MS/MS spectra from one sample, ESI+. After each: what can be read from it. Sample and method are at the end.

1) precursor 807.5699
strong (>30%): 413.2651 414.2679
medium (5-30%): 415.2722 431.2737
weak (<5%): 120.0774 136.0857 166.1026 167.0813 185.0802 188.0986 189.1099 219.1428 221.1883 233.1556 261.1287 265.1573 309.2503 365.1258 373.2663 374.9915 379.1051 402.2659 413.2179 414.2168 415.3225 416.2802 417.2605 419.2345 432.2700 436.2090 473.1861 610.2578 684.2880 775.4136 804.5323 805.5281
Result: Tentatively Deoxycholic acid, CC(CCC(=O)O)C1CCC2C3CCC4CC(O)CCC4(C)C3CC(O)C12C or a related isomer (C24H40O4, [2M+Na]+). This ion alone may not settle the call. Eluted at 5.9 min.
Assigned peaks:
- 413.2651: C24H38NaO4+

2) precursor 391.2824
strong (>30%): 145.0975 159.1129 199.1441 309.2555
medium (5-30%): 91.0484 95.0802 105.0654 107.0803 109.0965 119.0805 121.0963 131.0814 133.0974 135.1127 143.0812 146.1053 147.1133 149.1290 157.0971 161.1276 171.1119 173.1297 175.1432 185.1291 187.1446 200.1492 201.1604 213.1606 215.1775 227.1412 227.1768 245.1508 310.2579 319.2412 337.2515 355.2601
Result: Composition C24H39O4+; not identified further. This scan alone may not settle the call. Some main peaks are unassigned, so the spectrum may be mixed. Eluted at 6.0 min.

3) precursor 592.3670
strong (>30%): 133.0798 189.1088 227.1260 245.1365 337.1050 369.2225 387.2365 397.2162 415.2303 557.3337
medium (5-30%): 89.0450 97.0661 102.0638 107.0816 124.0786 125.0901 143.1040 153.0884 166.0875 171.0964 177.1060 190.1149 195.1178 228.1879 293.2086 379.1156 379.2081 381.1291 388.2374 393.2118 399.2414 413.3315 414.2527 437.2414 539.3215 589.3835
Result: Composition C29H54NO11+; not identified further. This scan alone may not settle the call. Eluted at 6.0 min.

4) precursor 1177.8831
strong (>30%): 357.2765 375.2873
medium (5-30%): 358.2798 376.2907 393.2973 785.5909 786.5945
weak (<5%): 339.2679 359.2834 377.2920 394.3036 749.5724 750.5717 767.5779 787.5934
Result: Ion formula probably C71H122N2O9P+. This scan alone may not settle the call. Eluted at 6.2 min.
Assigned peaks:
- 393.2973: C24H41O4+
- 375.2873: C24H39O3+
- 357.2765: C24H37O2+

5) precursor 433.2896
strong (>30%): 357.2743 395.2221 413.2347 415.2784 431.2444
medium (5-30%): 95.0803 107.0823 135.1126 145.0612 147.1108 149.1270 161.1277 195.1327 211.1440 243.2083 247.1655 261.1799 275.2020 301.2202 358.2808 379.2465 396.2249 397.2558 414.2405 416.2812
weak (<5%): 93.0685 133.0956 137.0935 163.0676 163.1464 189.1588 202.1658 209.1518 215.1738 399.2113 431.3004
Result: Losses from the precursor: H2O to 415.2784. Low-mass fragments fit 135.1126 C5H15N2O2+. Formula: undetermined. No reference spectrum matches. Eluted at 6.2 min.

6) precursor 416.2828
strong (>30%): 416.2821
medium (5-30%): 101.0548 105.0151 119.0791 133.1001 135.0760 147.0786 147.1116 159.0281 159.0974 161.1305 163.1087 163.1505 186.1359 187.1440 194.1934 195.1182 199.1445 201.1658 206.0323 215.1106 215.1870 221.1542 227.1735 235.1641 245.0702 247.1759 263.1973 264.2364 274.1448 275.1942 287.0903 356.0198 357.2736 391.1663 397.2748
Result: Low-mass fragments fit 147.1116 C6H15N2O2+, 133.1001 C10H13+. Formula: undetermined. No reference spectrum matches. Eluted at 6.2 min.

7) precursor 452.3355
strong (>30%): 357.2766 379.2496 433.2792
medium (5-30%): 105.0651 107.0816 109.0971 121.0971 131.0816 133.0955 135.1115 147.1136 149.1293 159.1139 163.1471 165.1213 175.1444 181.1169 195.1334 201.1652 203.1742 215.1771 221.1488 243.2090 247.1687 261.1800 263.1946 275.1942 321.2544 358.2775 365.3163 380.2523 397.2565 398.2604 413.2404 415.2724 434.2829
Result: Tentatively CC(=O)OC1CCC2(C)C(CCC3C2CC(O)C2(C)C(C(C)CCC(=O)O)CCC32)C1 or a related isomer (C26H42O5, [M+NH4]+). Some main peaks are unassigned, so the spectrum may be mixed. Eluted at 6.3 min.

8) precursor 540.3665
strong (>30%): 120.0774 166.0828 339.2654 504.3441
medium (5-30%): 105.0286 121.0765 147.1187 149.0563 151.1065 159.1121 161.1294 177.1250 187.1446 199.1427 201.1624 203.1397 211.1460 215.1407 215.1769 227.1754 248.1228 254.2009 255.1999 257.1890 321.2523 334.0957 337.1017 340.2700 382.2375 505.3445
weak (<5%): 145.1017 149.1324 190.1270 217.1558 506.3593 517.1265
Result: Tentatively Phenylalanine conjugated chenodeoxycholic acid, CC(CCC(=O)NC(Cc1ccccc1)C(=O)O)C1CCC2C3C(O)CC4CC(O)CCC4(C)C3CCC12C or a related isomer (C33H49NO5, [M+H]+). This scan alone may not settle the call. Eluted at 6.4 min.
Ranked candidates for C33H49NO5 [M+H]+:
- Phenylalanine conjugated chenodeoxycholic acid, CC(CCC(=O)NC(Cc1ccccc1)C(=O)O)C1CCC2C3C(O)CC4CC(O)CCC4(C)C3CCC12C, p=0.29
- Phe-DCA, CC(CCC(=O)NC(Cc1ccccc1)C(=O)O)C1CCC2C3CCC4CC(O)CCC4(C)C3CC(O)C12C, p=0.07
- not listed, p=0.64
Assigned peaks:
- 504.3441: C33H46NO3+ (2 H2O lost)
- 382.2375: C24H32NO3+
- 257.1890: C18H25O+
- 254.2009: C19H26+•
- 201.1624: C15H21+
- 149.1324: C11H17+
- 145.1017: C11H13+

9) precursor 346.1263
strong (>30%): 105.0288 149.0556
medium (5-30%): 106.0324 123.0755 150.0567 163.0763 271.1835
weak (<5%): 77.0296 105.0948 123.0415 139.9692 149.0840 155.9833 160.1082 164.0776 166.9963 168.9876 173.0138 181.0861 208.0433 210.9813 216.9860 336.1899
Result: Ion formula probably C18H20NO6+. This scan alone may not settle the call. Some main peaks are unassigned, so the spectrum may be mixed. Eluted at 6.4 min.

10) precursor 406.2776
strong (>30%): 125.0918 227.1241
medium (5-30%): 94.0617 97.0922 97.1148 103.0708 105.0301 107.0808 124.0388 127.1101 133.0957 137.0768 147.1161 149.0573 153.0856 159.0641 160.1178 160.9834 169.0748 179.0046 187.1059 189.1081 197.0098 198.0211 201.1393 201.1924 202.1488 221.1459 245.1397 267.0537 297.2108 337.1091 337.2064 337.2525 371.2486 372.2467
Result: Ion formula probably C20H40NO7+. This scan alone may not settle the call. Some main peaks are unassigned, so the spectrum may be mixed. Eluted at 6.4 min.

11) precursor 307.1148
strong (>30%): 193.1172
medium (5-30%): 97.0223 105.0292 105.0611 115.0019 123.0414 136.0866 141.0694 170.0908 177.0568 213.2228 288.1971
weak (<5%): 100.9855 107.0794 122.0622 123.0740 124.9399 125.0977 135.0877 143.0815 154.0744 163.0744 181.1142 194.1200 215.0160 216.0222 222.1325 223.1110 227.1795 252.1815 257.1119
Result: Ion formula probably C16H19O6+. This scan alone may not settle the call. Some main peaks are unassigned, so the spectrum may be mixed. Eluted at 6.7 min.

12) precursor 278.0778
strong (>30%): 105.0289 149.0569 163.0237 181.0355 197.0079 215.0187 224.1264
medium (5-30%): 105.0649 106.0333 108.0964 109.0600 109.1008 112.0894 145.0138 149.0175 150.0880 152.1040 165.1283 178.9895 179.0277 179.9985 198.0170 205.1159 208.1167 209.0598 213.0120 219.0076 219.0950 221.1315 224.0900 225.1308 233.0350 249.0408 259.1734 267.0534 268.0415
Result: Low-mass fragments fit 109.1008 C8H13+, 105.0649 C3H9N2O2+. Formula: undetermined. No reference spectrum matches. Eluted at 6.7 min.

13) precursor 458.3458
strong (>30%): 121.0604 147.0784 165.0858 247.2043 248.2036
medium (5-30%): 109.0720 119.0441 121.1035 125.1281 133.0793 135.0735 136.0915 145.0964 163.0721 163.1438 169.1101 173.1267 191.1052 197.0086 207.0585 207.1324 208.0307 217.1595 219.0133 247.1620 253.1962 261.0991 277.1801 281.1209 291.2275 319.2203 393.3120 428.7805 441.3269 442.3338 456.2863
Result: Low-mass fragments fit 163.1438 C7H19N2O2+, 145.0964 C6H13N2O2+. Formula: undetermined. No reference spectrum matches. Eluted at 7.4 min.

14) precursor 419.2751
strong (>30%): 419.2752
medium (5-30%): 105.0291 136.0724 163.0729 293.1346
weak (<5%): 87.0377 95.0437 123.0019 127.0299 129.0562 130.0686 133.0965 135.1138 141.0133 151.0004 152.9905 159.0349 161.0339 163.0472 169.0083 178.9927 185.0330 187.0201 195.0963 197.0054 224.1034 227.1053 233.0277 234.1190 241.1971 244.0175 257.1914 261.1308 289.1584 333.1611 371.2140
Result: Ion formula probably C23H40NaO5+. This spectrum alone may not be enough to confirm it. Eluted at 7.4 min.

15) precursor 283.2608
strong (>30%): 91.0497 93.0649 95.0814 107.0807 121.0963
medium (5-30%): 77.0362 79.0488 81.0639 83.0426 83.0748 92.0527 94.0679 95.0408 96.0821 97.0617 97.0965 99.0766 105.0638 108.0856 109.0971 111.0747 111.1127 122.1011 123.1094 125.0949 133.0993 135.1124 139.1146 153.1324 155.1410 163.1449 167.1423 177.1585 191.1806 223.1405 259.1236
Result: Ion formula probably C18H35O2+. This scan alone may not settle the call. Some main peaks are unassigned, so the spectrum may be mixed. Eluted at 7.5 min.

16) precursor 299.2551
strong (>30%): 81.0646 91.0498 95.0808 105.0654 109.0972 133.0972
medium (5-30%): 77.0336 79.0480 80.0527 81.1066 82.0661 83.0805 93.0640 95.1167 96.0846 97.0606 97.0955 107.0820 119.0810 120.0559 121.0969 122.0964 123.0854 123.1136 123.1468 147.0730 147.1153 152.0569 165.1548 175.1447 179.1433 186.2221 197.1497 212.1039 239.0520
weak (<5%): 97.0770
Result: Formula: undetermined. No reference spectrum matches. Eluted at 7.7 min.

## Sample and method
Sample origin: Homo sapiens
Mass spectrometer: maXis
Study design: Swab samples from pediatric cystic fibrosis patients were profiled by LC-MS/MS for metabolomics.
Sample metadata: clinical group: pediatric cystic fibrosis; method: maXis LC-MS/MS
Project: Pediatric CF samples
